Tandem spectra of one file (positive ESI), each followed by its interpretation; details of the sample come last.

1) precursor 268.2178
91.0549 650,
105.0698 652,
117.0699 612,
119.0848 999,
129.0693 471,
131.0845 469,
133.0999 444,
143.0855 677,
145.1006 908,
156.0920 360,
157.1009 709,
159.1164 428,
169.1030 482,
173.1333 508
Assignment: No confident formula. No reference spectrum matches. Eluted at 7.7 min.

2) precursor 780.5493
86.0964 110 (C5H12N+),
146.9820 999 (C2H5NaO4P+),
164.9929 102 (C2H7NaO5P+),
184.0739 886,
465.2383 57 (C23H39NaO6P+),
575.5019 273,
576.5062 107,
597.4841 626,
598.4859 219,
599.4943 147,
721.4747 453 (C39H71NaO8P+ (C3H9N lost)),
722.4800 197,
723.4827 97,
780.5504 545 (precursor)
Assignment: A weak lead: PC 34:2, C42H80NO8P, [M+Na]+. Eluted at 7.9 min.

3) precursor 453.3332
107.0860 31,
179.1788 29,
186.9379 27,
186.9973 44,
187.0360 999 (C9H8NaO3+),
188.0396 108,
189.0458 27,
205.0497 124,
282.1752 27,
289.1251 27,
394.7594 27,
453.3311 72 (precursor)
Assignment: Best ion formula, uncertain: C28H46NaO3+. Eluted at 7.6 min.
Structure candidates for C28H46O3 [M+Na]+, most likely first: Cc1c(O)cc2c(c1C=O)OC(C)(CCCC(C)CCCC(C)CCCC(C)C)CC2, p=11%; Cc1cc(O)c(C=O)c2c1OC(C)(CCCC(C)CCCC(C)CCCC(C)C)CC2, p=10%; CC(=O)c1c(O)ccc2c1OC(C)(CCCC(C)CCCC(C)CCCC(C)C)CC2, p=6%; CC(=O)c1cc2c(cc1O)OC(C)(CCCC(C)CCCC(C)CCCC(C)C)CC2, p=4%; something else, p=69%

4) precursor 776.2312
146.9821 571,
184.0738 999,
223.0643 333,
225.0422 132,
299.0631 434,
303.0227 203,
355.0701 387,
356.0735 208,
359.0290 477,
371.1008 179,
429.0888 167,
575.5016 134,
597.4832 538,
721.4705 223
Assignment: Reads as siloxane background ion. A better scan would help confirm this. Eluted at 7.6 min.

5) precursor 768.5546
146.9829 377,
184.0737 999 (C5H15NO4P+),
185.0780 159,
264.2620 76,
575.5035 70 (C37H67O4+),
585.4875 104 (C38H65O4+),
587.5032 82 (C38H67O4+),
597.4819 77 (C32H70O7P+),
627.5375 64,
707.4101 73,
709.4756 102 (C40H70O8P+ (C3H9N lost)),
758.5637 65,
766.4935 61,
768.5513 81 (precursor)
Assignment: Best ion formula, uncertain: C43H79NO8P+. Eluted at 7.9 min.

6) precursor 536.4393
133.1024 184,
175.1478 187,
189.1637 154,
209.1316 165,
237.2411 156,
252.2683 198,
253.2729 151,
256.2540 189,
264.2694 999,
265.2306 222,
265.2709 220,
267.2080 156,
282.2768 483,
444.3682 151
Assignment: No confident formula. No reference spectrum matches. Eluted at 7.7 min.

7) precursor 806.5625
117.0913 53 (C6H13O2+),
125.0034 60,
146.9794 190,
184.0730 999,
185.0758 57,
601.5202 100 (C39H69O4+),
603.5352 60 (C39H71O4+),
621.4792 81,
623.4997 145,
624.5037 74,
625.5133 98,
641.7736 53,
747.4951 75 (C41H73NaO8P+ (C3H9N lost)),
806.5511 127
Assignment: Best ion formula, uncertain: C44H82NNaO8P+. A better scan would help confirm this. Eluted at 7.7 min.

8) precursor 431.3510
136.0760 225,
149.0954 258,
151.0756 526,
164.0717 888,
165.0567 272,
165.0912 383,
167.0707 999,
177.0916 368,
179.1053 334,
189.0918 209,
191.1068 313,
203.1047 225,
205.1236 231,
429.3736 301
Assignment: Best ion formula, uncertain: C28H47O3+. Eluted at 7.6 min.

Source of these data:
Sample origin: Mus musculus
Mass spectrometer: impact
This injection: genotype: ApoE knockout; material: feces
Dataset: ApoE-Knockout Mice Hypoxia Antibiotics
Repository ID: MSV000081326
